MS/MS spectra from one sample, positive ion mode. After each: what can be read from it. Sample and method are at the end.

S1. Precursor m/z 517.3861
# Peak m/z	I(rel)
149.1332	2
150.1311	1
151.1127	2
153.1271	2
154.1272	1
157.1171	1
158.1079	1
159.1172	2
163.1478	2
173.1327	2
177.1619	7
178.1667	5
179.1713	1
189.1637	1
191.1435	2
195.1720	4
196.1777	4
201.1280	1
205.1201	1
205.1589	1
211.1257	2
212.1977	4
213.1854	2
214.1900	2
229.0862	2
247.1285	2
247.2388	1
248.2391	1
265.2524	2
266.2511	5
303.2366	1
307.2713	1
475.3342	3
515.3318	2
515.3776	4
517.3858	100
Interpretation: Small ions: 173.1327 C13H17+, 153.1271 C10H17O+. Eluted at 6.2 min.

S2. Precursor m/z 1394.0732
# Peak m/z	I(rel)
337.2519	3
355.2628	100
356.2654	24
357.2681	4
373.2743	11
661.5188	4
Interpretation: Tentatively CCCCCC=CCC=CCC=CCCCCCCC(=O)OC1CCC2(C)C(C1)CC(O)C1C2CC(O)C2(C)C(C(C)CCC(=O)O)CCC12 or a related isomer (C44H72O6, [2M+H]+). Class: Steroids and steroid derivatives. Another ion of the same compound would help confirm this. Eluted at 6.2 min.
Fragment ions: 355.2628: C24H35O2+ | 373.2743: C24H37O3+

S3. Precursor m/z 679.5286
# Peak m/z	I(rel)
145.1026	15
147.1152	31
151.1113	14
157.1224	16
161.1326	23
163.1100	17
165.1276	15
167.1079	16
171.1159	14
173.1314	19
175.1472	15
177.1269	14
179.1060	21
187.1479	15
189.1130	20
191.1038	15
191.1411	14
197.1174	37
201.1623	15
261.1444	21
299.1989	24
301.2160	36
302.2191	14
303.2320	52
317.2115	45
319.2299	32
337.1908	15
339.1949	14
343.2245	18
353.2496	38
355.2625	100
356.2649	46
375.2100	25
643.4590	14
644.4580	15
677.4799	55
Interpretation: Ion formula probably C44H71O5+. Another ion of the same compound would help confirm this. Eluted at 6.2 min.
Fragment ions: 157.1224: C9H17O2+ | 165.1276: C11H17O+ | 171.1159: C13H15+ | 173.1314: C13H17+ | 175.1472: C13H19+ | 177.1269: C12H17O+ | 179.1060: C11H15O2+ | 187.1479: C14H19+ | 197.1174: C11H17O3+ | 299.1989: C20H27O2+ | 301.2160: C20H29O2+ | 303.2320: C20H31O2+ | 317.2115: C20H29O3+ | 339.1949: C22H27O3+ | 355.2625: C24H35O2+

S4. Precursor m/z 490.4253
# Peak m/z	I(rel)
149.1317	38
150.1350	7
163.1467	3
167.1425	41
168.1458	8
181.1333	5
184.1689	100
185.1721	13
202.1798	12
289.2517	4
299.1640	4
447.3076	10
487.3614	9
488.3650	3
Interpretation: Ion formula probably C31H56NO3+. Eluted at 6.2 min.
Fragment ions: 167.1425: C11H19O+ | 184.1689: C11H22NO+ | 202.1798: C11H24NO2+

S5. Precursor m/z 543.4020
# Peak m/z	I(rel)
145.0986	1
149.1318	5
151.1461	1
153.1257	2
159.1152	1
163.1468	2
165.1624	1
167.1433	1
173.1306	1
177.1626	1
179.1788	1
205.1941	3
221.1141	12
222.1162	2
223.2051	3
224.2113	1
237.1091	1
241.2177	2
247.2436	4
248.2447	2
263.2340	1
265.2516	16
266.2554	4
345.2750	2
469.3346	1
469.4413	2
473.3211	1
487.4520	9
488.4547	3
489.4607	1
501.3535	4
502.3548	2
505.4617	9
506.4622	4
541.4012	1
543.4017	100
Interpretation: Precursor loses C3H6 to 501.3535. Small ions: 167.1433 C11H19O+. Eluted at 6.2 min.

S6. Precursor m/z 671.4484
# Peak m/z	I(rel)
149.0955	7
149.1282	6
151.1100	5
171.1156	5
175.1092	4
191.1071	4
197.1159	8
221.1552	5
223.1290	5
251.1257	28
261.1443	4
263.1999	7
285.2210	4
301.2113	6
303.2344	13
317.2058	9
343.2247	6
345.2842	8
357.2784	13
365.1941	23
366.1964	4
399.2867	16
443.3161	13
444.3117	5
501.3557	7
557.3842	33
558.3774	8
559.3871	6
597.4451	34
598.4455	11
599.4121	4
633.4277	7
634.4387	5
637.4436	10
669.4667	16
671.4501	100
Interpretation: Precursor loses C2H2O3 to 597.4451. Eluted at 6.4 min.

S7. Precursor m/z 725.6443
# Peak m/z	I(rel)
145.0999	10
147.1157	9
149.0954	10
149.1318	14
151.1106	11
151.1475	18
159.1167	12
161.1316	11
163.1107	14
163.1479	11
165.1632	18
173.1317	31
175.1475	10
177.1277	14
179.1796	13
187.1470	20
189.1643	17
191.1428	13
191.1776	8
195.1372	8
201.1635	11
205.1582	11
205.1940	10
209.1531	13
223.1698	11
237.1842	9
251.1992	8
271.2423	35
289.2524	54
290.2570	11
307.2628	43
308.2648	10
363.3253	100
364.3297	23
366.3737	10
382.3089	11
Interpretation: Ion formula probably C48H85O4+. Eluted at 6.4 min.
Fragment ions: 149.0954: C10H13O+ | 151.1475: C11H19+ | 159.1167: C12H15+ | 163.1107: C11H15O+ | 165.1632: C12H21+ | 173.1317: C13H17+ | 175.1475: C13H19+ | 177.1277: C12H17O+ | 179.1796: C13H23+ | 187.1470: C14H19+ | 189.1643: C14H21+ | 191.1428: C13H19O+ | 195.1372: C12H19O2+ | 201.1635: C15H21+ | 205.1582: C14H21O+ | 205.1940: C15H25+ | 209.1531: C13H21O2+ | 237.1842: C15H25O2+ | 251.1992: C16H27O2+ | 271.2423: C20H31+ | 289.2524: C20H33O+ | 307.2628: C20H35O2+ | 363.3253: C24H43O2+

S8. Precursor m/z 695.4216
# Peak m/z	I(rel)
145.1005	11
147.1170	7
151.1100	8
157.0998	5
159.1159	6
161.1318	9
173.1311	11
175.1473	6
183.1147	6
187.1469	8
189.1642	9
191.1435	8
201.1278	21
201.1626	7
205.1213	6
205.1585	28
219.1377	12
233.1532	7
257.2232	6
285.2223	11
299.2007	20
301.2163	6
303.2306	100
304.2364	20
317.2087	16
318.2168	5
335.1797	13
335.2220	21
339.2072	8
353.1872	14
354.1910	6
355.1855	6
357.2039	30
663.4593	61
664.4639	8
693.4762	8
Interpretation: Small ions: 159.1159 C12H15+. Eluted at 6.5 min.

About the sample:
Acquired on: maXis
Preparation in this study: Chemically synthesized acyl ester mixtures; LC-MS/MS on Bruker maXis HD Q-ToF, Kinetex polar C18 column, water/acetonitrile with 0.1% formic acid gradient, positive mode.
Material: synthetic acyl ester mixture with fatty acid C20:3
Run type: standard
Method: LC-MS/MS, maXis Q-ToF, positive mode
Project: Synthetic mixtures of acyl esters
MassIVE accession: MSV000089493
